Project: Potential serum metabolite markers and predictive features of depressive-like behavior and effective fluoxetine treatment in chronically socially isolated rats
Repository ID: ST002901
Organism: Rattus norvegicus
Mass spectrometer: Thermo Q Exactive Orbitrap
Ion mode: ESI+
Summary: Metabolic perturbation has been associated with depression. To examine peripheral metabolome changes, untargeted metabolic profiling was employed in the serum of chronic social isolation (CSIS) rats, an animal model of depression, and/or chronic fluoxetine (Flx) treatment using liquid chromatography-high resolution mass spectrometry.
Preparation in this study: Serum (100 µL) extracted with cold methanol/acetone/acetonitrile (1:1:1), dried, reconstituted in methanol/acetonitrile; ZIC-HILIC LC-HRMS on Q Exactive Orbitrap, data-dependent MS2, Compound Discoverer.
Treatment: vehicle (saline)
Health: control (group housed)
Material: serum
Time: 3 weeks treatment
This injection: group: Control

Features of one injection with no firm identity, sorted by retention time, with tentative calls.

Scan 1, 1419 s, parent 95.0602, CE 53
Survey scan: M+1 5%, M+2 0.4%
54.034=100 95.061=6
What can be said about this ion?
Ion formula C5H7N2+; adduct and structure open. This scan alone may not settle the call.

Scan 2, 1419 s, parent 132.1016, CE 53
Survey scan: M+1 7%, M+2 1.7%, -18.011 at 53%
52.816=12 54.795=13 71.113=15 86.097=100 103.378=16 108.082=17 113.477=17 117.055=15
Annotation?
Losses from the precursor: CH2O2 to 86.097. Ion C6H14NO2+, likely [M+H]+ of C6H13NO2; structure open. Some main peaks are unassigned, so the spectrum may be mixed.

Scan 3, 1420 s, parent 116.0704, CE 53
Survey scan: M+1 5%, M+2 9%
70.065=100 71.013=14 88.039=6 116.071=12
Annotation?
Losses from the precursor: C2H7N to 71.013, CH2O2 to 70.065. Tentatively Proline, O=C(O)C1CCCN1 (C5H9NO2, [M+H]+).
Structure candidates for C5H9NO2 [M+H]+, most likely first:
  Proline, O=C(O)C1CCCN1 59%
  none of these 41%

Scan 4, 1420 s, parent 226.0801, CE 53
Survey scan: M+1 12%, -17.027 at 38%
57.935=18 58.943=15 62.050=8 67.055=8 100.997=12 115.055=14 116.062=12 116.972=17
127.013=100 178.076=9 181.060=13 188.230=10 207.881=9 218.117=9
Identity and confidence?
Losses from the precursor: CH3NO to 181.060. Ion formula C12H15ClNO+; adduct and structure open. The selected precursor is its M+2 isotope peak.

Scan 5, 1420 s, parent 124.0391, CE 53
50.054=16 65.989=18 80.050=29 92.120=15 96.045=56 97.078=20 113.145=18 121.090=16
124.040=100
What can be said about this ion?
Losses from the precursor: CO to 96.045, CO2 to 80.050. Tentatively nicotinic acid, O=C(O)c1cccnc1 (C6H5NO2, [M+H]+). The spectrum may be mixed.

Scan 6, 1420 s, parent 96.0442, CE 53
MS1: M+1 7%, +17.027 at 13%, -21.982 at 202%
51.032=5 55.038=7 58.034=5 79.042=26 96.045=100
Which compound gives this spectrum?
Ion C5H6NO+, likely [M+H]+ of C5H5NO; structure open.
Structure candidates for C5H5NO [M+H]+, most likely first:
  Pyridine-N-oxide, [O-][n+]1ccccc1 17%
  [O-]C1C=CC=[N+]=C1 6%
  N-methylcycloprop-2-yne-1-carboxamide, CNC(=O)C1C#C1 5%
  none of these 72%

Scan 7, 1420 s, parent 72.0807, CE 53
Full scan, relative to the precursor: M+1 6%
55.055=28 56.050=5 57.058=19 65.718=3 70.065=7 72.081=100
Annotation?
Losses from the precursor: NH3 to 55.055. Main product ions: 56.050 C3H6N+, 55.055 C4H7+. Ion formula C4H10N+; adduct and structure open.

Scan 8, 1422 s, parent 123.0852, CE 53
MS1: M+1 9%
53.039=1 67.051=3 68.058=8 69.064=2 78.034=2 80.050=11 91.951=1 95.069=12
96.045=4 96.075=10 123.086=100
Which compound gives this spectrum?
Losses from the precursor: HCN to 96.075.

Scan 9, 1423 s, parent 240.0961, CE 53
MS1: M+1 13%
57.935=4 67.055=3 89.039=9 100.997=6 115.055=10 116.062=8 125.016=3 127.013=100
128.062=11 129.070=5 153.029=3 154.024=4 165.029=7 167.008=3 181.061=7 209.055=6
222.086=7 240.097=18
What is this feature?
Ion formula C13H17ClNO+; adduct and structure open. The selected precursor is its M+2 isotope peak.

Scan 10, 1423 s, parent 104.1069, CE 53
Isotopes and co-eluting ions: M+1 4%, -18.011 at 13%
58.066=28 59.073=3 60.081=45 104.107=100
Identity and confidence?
Losses from the precursor: C2H6O to 58.066. Tentatively Choline, C[N+](C)(C)CCO (C5H14NO, [M]+). Likely class: Organonitrogen compounds.
Structure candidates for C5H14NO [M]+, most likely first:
  Choline, C[N+](C)(C)CCO 67%
  none of these 33%

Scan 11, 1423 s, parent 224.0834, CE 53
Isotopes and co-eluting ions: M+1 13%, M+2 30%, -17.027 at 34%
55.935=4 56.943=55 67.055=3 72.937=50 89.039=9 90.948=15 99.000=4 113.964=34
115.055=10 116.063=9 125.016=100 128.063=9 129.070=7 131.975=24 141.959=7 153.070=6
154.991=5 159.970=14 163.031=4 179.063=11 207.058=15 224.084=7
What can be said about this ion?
Losses from the precursor: NH3 to 207.058, CH3NO to 179.063. Ion formula C12H15ClNO+; adduct and structure open. Some main peaks are unassigned, so the spectrum may be mixed.

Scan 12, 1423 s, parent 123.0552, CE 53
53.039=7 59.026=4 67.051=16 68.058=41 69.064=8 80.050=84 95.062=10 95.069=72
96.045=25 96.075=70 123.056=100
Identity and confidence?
Losses from the precursor: HNCO to 80.050. Nicotinamide, NC(=O)c1cccnc1; C6H6N2O, [M+H]+. No standard was run. The spectrum may be mixed.

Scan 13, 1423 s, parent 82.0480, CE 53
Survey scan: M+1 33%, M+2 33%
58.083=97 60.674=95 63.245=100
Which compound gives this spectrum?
Best ion formula, uncertain: C4H5N2+. The selected precursor is its M+1 isotope peak.

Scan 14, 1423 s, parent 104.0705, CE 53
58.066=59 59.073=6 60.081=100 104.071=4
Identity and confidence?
Losses from the precursor: CO2 to 60.081, CH2O2 to 58.066. Ion C4H10NO2+, likely [M+H]+ of C4H9NO2; structure open. The spectrum may be mixed.

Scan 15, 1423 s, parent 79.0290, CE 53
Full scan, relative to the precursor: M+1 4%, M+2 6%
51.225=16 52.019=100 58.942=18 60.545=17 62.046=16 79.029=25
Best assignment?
Losses from the precursor: HCN to 52.019. Ion C4H3N2+, likely [M+H]+ of C4H2N2; structure open.
Structure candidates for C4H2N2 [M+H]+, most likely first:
  fumaronitrile, N#CC=CC#N 12%
  2,6-diazabicyclo[2.2.0]hexa-1(6),2,4-triene, c1nc2ncc1-2 3%
  none of these 85%
